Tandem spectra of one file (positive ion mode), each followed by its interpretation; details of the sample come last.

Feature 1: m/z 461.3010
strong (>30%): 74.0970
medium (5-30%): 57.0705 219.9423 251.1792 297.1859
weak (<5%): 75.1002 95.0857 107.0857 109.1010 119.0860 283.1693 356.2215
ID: Best ion formula, uncertain: C26H41N2O5+. This ion alone may not settle the call. RT 401 s.
Peak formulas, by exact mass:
- 57.0705 C4H9+
- 74.0970 C4H12N+
- 107.0857 C8H11+
- 109.1010 C8H13+
- 251.1792 C19H23+
- 283.1693 C19H23O2+
- 297.1859 C20H25O2+

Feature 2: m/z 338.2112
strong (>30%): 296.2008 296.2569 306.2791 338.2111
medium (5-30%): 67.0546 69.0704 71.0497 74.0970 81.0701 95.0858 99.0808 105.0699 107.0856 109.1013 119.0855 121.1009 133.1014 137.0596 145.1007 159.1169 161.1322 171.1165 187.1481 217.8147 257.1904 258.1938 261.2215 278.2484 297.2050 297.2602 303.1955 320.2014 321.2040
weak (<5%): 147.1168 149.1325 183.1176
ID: Best ion formula, uncertain: C22H28NO2+. RT 403 s.
Peak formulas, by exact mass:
- 67.0546 C5H7+
- 69.0704 C5H9+
- 71.0497 C4H7O+
- 74.0970 C4H12N+
- 81.0701 C6H9+
- 95.0858 C7H11+
- 99.0808 C6H11O+
- 105.0699 C8H9+
- 107.0856 C8H11+
- 109.1013 C8H13+
- 119.0855 C9H11+
- 137.0596 C8H9O2+
- 149.1325 C11H17+
- 161.1322 C12H17+
- 183.1176 C14H15+
- 187.1481 C14H19+
- 257.1904 C18H25O+
- 296.2008 C20H26NO+
- 320.2014 C22H26NO+
- 338.2111 C22H28NO2+ precursor

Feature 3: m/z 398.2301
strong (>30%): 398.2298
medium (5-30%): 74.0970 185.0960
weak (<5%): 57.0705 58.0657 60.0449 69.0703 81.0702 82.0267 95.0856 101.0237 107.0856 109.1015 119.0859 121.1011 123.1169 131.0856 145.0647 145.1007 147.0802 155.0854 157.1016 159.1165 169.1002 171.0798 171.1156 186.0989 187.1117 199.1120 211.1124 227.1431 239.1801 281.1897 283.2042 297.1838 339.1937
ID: Best ion formula, uncertain: C22H33NNaO4+. This ion alone may not settle the call. RT 399 s.
Peak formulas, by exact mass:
- 57.0705 C4H9+
- 60.0449 C2H6NO+
- 74.0970 C4H12N+
- 81.0702 C6H9+
- 82.0267 C2H5NNaO+
- 95.0856 C7H11+
- 101.0237 C4H5O3+
- 107.0856 C8H11+
- 109.1015 C8H13+
- 119.0859 C9H11+
- 123.1169 C9H15+
- 145.0647 C10H9O+
- 147.0802 C10H11O+
- 155.0854 C12H11+
- 157.1016 C12H13+
- 171.0798 C12H11O+
- 185.0960 C13H13O+
- 187.1117 C13H15O+
- 199.1120 C14H15O+
- 281.1897 C20H25O+
- 283.2042 C18H28NaO+
- 339.1937 C20H28NaO3+
- 398.2298 C22H33NNaO4+ precursor

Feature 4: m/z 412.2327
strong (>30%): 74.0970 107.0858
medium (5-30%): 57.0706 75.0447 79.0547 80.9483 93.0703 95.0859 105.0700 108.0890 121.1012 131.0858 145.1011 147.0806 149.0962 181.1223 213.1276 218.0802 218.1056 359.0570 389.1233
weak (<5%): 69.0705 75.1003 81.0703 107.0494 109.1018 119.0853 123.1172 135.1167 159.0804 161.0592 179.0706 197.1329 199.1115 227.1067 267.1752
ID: Best ion formula, uncertain: C21H34NO7+. RT 392 s.
Peak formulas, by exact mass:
- 57.0706 C4H9+
- 69.0705 C5H9+
- 74.0970 C4H12N+
- 75.0447 C3H7O2+
- 79.0547 C6H7+
- 81.0703 C6H9+
- 93.0703 C7H9+
- 95.0859 C7H11+
- 105.0700 C8H9+
- 107.0858 C8H11+
- 147.0806 C10H11O+
- 149.0962 C10H13O+
- 159.0804 C11H11O+
- 179.0706 C10H11O3+
- 181.1223 C11H17O2+
- 213.1276 C15H17O+
- 267.1752 C19H23O+

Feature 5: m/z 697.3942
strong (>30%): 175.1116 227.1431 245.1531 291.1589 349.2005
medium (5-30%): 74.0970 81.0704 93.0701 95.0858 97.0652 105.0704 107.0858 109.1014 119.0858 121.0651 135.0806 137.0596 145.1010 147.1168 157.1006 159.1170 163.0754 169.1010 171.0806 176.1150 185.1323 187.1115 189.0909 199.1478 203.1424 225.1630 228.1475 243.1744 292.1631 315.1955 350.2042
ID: Best ion formula, uncertain: C40H57O10+. RT 404 s.
Peak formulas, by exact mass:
- 81.0704 C6H9+
- 93.0701 C7H9+
- 95.0858 C7H11+
- 97.0652 C6H9O+
- 105.0704 C8H9+
- 107.0858 C8H11+
- 109.1014 C8H13+
- 119.0858 C9H11+
- 121.0651 C8H9O+
- 135.0806 C9H11O+
- 137.0596 C8H9O2+
- 157.1006 C12H13+
- 163.0754 C10H11O2+
- 169.1010 C13H13+
- 171.0806 C12H11O+
- 175.1116 C12H15O+
- 185.1323 C14H17+
- 187.1115 C13H15O+
- 189.0909 C12H13O2+
- 199.1478 C15H19+
- 203.1424 C14H19O+
- 225.1630 C17H21+
- 227.1431 C16H19O+
- 243.1744 C17H23O+
- 245.1531 C16H21O2+
- 291.1589 C17H23O4+
- 315.1955 C20H27O3+
- 349.2005 C20H29O5+

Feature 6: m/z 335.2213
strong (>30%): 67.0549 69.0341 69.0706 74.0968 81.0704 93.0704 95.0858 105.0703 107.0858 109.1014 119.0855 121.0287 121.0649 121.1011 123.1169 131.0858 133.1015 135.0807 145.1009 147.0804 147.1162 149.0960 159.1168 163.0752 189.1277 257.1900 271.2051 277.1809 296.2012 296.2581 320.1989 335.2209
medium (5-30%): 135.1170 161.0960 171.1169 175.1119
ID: Likely formula C20H30O4 ([M+H]+, ion C20H31O4+). RT 403 s.
Peak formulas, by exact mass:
- 67.0549 C5H7+
- 69.0341 C4H5O+
- 69.0706 C5H9+
- 81.0704 C6H9+
- 93.0704 C7H9+
- 95.0858 C7H11+
- 105.0703 C8H9+
- 107.0858 C8H11+
- 109.1014 C8H13+
- 119.0855 C9H11+
- 121.0287 C7H5O2+
- 121.0649 C8H9O+
- 123.1169 C9H15+
- 135.0807 C9H11O+
- 147.0804 C10H11O+
- 149.0960 C10H13O+
- 161.0960 C11H13O+
- 163.0752 C10H11O2+
- 175.1119 C12H15O+
- 189.1277 C13H17O+
- 257.1900 C18H25O+
- 271.2051 C19H27O+
- 277.1809 C17H25O3+
- 320.1989 C19H28O4+•
- 335.2209 C20H31O4+ precursor

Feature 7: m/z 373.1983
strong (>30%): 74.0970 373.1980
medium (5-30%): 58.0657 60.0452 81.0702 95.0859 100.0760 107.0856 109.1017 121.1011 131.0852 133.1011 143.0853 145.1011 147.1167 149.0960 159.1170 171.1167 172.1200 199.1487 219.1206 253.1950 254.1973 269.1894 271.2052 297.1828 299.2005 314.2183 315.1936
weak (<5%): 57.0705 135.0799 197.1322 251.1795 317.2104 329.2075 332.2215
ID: Likely formula C20H30O5 ([M+Na]+, ion C20H30NaO5+). Likely class: Prenol lipids. RT 397 s.
Peak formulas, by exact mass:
- 57.0705 C4H9+
- 81.0702 C6H9+
- 95.0859 C7H11+
- 107.0856 C8H11+
- 109.1017 C8H13+
- 135.0799 C9H11O+
- 143.0853 C11H11+
- 149.0960 C10H13O+
- 197.1322 C15H17+
- 199.1487 C15H19+
- 251.1795 C19H23+
- 253.1950 C19H25+
- 269.1894 C19H25O+
- 271.2052 C19H27O+
- 297.1828 C18H26NaO2+
- 299.2005 C20H27O2+
- 315.1936 C18H28NaO3+
- 373.1980 C20H30NaO5+ precursor

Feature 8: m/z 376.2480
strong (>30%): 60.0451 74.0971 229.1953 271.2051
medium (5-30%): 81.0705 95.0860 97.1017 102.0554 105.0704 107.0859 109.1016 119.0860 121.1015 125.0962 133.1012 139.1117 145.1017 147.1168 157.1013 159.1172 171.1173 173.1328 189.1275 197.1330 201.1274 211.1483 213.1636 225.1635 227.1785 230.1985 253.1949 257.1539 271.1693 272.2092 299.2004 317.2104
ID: Best ion formula, uncertain: C22H34NO4+. RT 400 s.
Peak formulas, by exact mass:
- 60.0451 C2H6NO+
- 74.0971 C4H12N+
- 81.0705 C6H9+
- 95.0860 C7H11+
- 97.1017 C7H13+
- 102.0554 C4H8NO2+
- 105.0704 C8H9+
- 107.0859 C8H11+
- 109.1016 C8H13+
- 119.0860 C9H11+
- 125.0962 C8H13O+
- 139.1117 C9H15O+
- 157.1013 C12H13+
- 189.1275 C13H17O+
- 197.1330 C15H17+
- 201.1274 C14H17O+
- 211.1483 C16H19+
- 213.1636 C16H21+
- 225.1635 C17H21+
- 229.1953 C17H25+
- 253.1949 C19H25+
- 257.1539 C17H21O2+
- 271.1693 C18H23O2+
- 271.2051 C19H27O+
- 299.2004 C20H27O2+
- 317.2104 C20H29O3+

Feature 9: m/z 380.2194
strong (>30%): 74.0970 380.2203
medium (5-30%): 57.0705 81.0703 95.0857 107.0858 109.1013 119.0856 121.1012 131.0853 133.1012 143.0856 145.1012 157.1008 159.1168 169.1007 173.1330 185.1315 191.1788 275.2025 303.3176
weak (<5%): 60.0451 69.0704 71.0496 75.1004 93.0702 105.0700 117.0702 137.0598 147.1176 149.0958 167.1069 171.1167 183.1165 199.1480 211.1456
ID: Likely formula C22H31NO3 ([M+Na]+, ion C22H31NNaO3+). This ion alone may not settle the call. RT 404 s.
Peak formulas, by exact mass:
- 57.0705 C4H9+
- 60.0451 C2H6NO+
- 71.0496 C4H7O+
- 74.0970 C4H12N+
- 81.0703 C6H9+
- 93.0702 C7H9+
- 95.0857 C7H11+
- 107.0858 C8H11+
- 109.1013 C8H13+
- 119.0856 C9H11+
- 143.0856 C11H11+
- 149.0958 C10H13O+
- 157.1008 C12H13+
- 167.1069 C10H15O2+
- 169.1007 C13H13+
- 191.1788 C14H23+
- 199.1480 C15H19+
- 380.2203 C22H31NNaO3+ precursor

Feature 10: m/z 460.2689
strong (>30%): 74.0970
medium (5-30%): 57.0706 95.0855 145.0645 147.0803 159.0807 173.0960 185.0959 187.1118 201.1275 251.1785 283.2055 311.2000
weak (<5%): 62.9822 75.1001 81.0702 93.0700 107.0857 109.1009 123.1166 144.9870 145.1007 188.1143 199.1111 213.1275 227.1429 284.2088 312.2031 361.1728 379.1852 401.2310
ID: Best ion formula, uncertain: C26H38NO6+. RT 397 s.
Peak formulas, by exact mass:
- 57.0706 C4H9+
- 74.0970 C4H12N+
- 81.0702 C6H9+
- 95.0855 C7H11+
- 109.1009 C8H13+
- 123.1166 C9H15+
- 145.0645 C10H9O+
- 147.0803 C10H11O+
- 159.0807 C11H11O+
- 173.0960 C12H13O+
- 185.0959 C13H13O+
- 187.1118 C13H15O+
- 201.1275 C14H17O+
- 227.1429 C16H19O+
- 283.2055 C20H27O+
- 311.2000 C21H27O2+

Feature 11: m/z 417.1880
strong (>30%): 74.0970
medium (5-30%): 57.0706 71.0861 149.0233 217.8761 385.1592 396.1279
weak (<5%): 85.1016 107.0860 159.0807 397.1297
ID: Best ion formula, uncertain: C21H30NaO7+. This ion alone may not settle the call. Some main peaks are unassigned, so the spectrum may be mixed. RT 392 s.

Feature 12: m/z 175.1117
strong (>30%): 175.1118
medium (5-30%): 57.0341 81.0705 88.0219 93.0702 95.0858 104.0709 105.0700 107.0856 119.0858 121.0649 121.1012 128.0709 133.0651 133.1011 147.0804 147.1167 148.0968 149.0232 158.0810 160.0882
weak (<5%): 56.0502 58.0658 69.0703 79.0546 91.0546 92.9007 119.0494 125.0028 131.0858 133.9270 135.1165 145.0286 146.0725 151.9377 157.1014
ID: Composition C12H15O+; not identified further. RT 403 s.
Peak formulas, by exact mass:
- 57.0341 C3H5O+
- 69.0703 C5H9+
- 79.0546 C6H7+
- 81.0705 C6H9+
- 91.0546 C7H7+
- 93.0702 C7H9+
- 95.0858 C7H11+
- 105.0700 C8H9+
- 107.0856 C8H11+
- 119.0494 C8H7O+
- 119.0858 C9H11+
- 121.0649 C8H9O+
- 133.0651 C9H9O+
- 146.0725 C10H10O+•
- 147.0804 C10H11O+
- 157.1014 C12H13+
- 160.0882 C11H12O+•
- 175.1118 C12H15O+ precursor

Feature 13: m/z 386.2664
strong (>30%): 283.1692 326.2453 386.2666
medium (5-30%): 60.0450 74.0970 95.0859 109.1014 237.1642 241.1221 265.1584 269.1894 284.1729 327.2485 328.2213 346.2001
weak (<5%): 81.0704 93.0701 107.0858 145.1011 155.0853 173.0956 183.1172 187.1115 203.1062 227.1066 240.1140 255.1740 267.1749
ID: Likely formula C22H37NO3 ([M+Na]+, ion C22H37NNaO3+). A better scan would help confirm this. RT 400 s.
Peak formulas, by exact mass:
- 60.0450 C2H6NO+
- 74.0970 C4H12N+
- 95.0859 C7H11+
- 107.0858 C8H11+
- 109.1014 C8H13+
- 173.0956 C12H13O+
- 183.1172 C14H15+
- 269.1894 C19H25O+
- 326.2453 C20H33NNaO+
- 386.2666 C22H37NNaO3+ precursor

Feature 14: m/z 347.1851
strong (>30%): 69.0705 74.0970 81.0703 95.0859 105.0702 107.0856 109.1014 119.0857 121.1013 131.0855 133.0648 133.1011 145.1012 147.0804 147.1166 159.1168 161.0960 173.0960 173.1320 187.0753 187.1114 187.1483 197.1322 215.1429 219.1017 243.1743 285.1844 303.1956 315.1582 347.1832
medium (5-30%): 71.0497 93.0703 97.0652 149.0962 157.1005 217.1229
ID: Neutral losses: CH4O to 315.1582, CO2 to 303.1956, C5H8O4 to 215.1429. Fragments with one fitting formula: 149.0962 C10H13O+, 119.0857 C9H11+, 109.1014 C8H13+, 107.0856 C8H11+, 105.0702 C8H9+, 97.0652 C6H9O+, 95.0859 C7H11+, 93.0703 C7H9+, 81.0703 C6H9+. RT 395 s.

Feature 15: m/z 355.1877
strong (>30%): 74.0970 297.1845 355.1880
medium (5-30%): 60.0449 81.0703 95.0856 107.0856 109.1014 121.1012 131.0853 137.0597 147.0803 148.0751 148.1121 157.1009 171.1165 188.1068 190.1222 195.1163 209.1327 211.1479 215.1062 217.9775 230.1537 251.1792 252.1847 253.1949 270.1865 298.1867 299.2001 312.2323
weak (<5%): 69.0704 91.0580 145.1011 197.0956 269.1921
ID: Best ion formula, uncertain: C20H28NaO4+. RT 400 s.
Peak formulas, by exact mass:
- 69.0704 C5H9+
- 81.0703 C6H9+
- 95.0856 C7H11+
- 107.0856 C8H11+
- 109.1014 C8H13+
- 137.0597 C8H9O2+
- 147.0803 C10H11O+
- 157.1009 C12H13+
- 195.1163 C15H15+
- 197.0956 C14H13O+
- 209.1327 C16H17+
- 211.1479 C16H19+
- 215.1062 C14H15O2+
- 251.1792 C19H23+
- 253.1949 C19H25+
- 297.1845 C20H25O2+
- 355.1880 C20H28NaO4+ precursor

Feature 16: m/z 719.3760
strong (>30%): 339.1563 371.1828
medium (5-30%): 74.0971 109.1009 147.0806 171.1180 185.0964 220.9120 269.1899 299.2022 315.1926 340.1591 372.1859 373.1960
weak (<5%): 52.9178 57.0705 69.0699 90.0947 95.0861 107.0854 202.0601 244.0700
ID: Best ion formula, uncertain: C40H56NaO10+. RT 404 s.
Peak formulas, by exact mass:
- 57.0705 C4H9+
- 107.0854 C8H11+
- 109.1009 C8H13+
- 147.0806 C10H11O+
- 185.0964 C13H13O+
- 269.1899 C19H25O+
- 315.1926 C18H28NaO3+
- 339.1563 C19H24NaO4+
- 371.1828 C20H28NaO5+
- 373.1960 C29H25+

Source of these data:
Source given for the study: environmental samples
Instrument: Q Exactive HF
Preparation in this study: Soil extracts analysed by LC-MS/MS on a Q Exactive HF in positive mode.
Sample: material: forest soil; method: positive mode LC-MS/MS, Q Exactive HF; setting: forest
Study: Tuebingen Forest Soil Meta-Metabolome
